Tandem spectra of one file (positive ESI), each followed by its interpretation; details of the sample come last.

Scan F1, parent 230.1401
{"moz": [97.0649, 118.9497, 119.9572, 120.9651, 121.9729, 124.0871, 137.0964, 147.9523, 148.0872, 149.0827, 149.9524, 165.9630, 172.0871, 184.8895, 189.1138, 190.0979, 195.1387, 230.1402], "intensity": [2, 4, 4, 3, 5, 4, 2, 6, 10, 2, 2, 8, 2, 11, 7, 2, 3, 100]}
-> Ion formula probably C12H16N5+. This scan alone may not settle the call. RT 366 s.

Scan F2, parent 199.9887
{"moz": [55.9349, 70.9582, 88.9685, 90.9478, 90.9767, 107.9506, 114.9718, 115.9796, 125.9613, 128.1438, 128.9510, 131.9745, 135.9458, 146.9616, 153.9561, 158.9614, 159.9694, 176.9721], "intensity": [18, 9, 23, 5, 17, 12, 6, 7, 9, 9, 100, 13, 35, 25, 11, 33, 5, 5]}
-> Reads as inorganic or metal-containing ion. RT 381 s.

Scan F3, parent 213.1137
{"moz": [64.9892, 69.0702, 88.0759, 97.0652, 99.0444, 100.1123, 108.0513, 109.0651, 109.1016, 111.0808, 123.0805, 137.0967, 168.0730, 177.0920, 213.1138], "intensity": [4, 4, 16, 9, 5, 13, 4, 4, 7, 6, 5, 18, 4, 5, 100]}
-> Ion formula probably C12H13N4+. This ion alone may not settle the call. RT 387 s.

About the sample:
MS platform: Q Exactive
Study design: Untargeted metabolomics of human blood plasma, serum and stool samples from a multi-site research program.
Run type: blank
Title: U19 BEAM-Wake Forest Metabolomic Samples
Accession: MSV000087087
